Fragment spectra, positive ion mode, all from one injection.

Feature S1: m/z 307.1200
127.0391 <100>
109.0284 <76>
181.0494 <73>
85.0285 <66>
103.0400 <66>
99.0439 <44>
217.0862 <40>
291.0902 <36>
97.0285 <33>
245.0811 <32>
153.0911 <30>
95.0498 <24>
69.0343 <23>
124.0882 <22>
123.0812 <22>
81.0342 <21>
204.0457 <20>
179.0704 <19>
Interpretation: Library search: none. No formula scored well. Small ions: 95.0498 C6H7O+, 85.0285 C4H5O2+, 81.0342 C5H5O+, 69.0343 C4H5O+. RT = 1.9 min

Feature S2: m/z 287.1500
167.0701 <100> = C9H11O3+
163.0752 <50>
195.1016 <37> = C11H15O3+ (C3H8O3 lost)
213.1120 <35> = C11H17O4+ (C3H6O2 lost)
107.0490 <33> = C7H7O+
135.0804 <16> = C9H11O+
168.0734 <12>
253.1064 <10> = C13H17O5+ (CH6O lost)
193.0859 <7> = C11H13O3+ (C3H10O3 lost)
164.0786 <7>
211.0964 <6> = C11H15O4+ (C3H8O2 lost)
214.1154 <5>
196.1050 <5>
125.0598 <4>
271.1164 <3>
235.0962 <3>
209.1174 <3>
108.0523 <3>
Interpretation: Likely formula C14H22O6 ([M+H]+, ion C14H23O6+). RT = 1.9 min.
Candidates for C14H22O6 [M+H]+, with the chance of each: COc1cc(CCCO)cc(OC)c1OC(CO)CO (14%) | not listed (86%)

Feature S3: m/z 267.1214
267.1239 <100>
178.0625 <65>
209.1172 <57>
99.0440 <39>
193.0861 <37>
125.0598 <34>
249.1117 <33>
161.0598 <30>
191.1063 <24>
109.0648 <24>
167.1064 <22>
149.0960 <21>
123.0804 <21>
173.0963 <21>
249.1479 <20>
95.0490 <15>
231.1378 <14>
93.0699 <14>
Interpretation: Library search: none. Formula candidates: C14H19O5+, score 0.88. Assuming C14H19O5+: peaks explained: 249.1117 C14H17O4+, 209.1172 C12H17O3+, 193.0861 C11H13O3+, 191.1063 C12H15O2+, 173.0963 C12H13O+, 167.1064 C10H15O2+, 161.0598 C10H9O2+, 149.0960 C10H13O+, 125.0598 C7H9O2+, 109.0648 C7H9O+, 99.0440 C5H7O2+, 95.0490 C6H7O+, 93.0699 C7H9+. Losses from the precursor: H2O to 249.1117. RT = 1.9 min

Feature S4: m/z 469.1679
469.1685 <100> = C20H30NaO11+ precursor
232.0703 <34>
234.0858 <17>
259.0779 <12> = C9H16NaO7+
185.0420 <12> = C6H10NaO5+
113.0208 <10> = C3H6NaO3+
209.0809 <8> = C11H13O4+
155.0722 <7>
201.0369 <6> = C6H10NaO6+
233.0746 <6>
438.1481 <5>
439.1551 <5> = C19H28NaO10+ (CH2O lost)
181.0495 <5> = C9H9O4+
95.0102 <5> = C3H4NaO2+
243.0847 <5>
203.0525 <4> = C6H12NaO6+
307.1152 <4> = C14H20NaO6+
83.0103 <3> = C2H4NaO2+
Interpretation: [M+Na]+ of C20H30O11; a weak lead is COc1cc(C=CCO)cc(OC)c1OC(CO)COC1OC(CO)C(O)C(O)C1O or something close to it. RT = 1.9 min.
Candidates for C20H30O11 [M+Na]+, with the chance of each: COc1cc(C=CCO)cc(OC)c1OC(CO)COC1OC(CO)C(O)C(O)C1O (39%) | not listed (61%)

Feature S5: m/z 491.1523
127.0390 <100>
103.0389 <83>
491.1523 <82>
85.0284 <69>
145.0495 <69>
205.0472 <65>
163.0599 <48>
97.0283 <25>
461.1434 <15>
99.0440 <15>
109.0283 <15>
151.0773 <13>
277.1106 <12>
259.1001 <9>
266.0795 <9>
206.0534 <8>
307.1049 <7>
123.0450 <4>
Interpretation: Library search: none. No formula scored well. Losses from the precursor: CH2O to 461.1434. Small ions: 103.0389 C4H7O3+, 85.0284 C4H5O2+. RT = 2.0 min

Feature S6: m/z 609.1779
609.1776 <100> = C26H34NaO15+ precursor
205.0471 <77> = C9H10NaO4+
267.0836 <29> = C11H16NaO6+
365.0906 <9> = C10H21O14+
137.0247 <8>
206.0537 <8>
181.0518 <8>
271.0998 <6>
91.0579 <4>
220.0364 <4>
355.0745 <3> = C8H19O15+
167.0346 <3>
287.0572 <3>
266.0800 <3>
366.0916 <2>
191.0336 <2>
85.0292 <2>
274.0350 <2>
Interpretation: Likely formula C26H34O15 ([M+Na]+, ion C26H34NaO15+). RT = 2.0 min.
Candidates for C26H34O15 [M+Na]+, with the chance of each: COc1cc(C(=O)OCC2OC(Oc3c(OC)cc(C(O)C(O)CO)cc3OC)C(O)C(O)C2O)cc(OC)c1O (in silico) (12%) | COc1cc(C(=O)OCC2OC(OC(CO)C(O)c3cc(OC)c(O)c(OC)c3)C(O)C(O)C2O)cc(OC)c1O (4%) | not listed (84%)

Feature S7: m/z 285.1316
167.0701 <100> = C9H11O3+
163.0751 <49> = C10H11O2+
195.1016 <38> = C11H15O3+ (C3H6O3 lost)
213.1120 <33> = C11H17O4+ (C3H4O2 lost)
196.0730 <29>
107.0490 <28> = C7H7O+
168.0780 <25>
211.0963 <24> = C11H15O4+ (C3H6O2 lost)
193.0860 <19> = C11H13O3+ (C3H8O3 lost)
135.0804 <15> = C9H11O+
161.0596 <13>
125.0597 <12> = C7H9O2+
267.1221 <12> = C14H19O5+ (H2O lost)
99.0439 <10> = C5H7O2+
149.0597 <8> = C9H9O2+
153.0546 <8> = C8H9O3+
285.1320 <7> = C14H21O6+ precursor
119.0492 <7> = C8H7O+
Interpretation: Likely formula C14H20O6 ([M+H]+, ion C14H21O6+). RT = 1.9 min

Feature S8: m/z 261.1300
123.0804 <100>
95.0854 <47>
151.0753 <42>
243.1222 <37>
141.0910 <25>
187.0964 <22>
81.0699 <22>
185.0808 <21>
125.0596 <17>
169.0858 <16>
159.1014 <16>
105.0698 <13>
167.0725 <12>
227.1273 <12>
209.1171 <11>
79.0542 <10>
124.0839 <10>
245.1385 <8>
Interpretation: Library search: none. Formula candidates: C10H22NaO6+, score 0.14. Small ions: 105.0698 C8H9+, 95.0854 C7H11+, 81.0699 C6H9+, 79.0542 C6H7+. RT = 1.9 min

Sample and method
Source: Homo sapiens
Mass spectrometer: Q Exactive
Preparation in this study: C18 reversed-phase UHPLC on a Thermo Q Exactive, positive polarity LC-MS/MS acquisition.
Sample: material: feces; method: C18 RP-UHPLC, positive mode, Q Exactive
Data set: ONR HumanStudy
Repository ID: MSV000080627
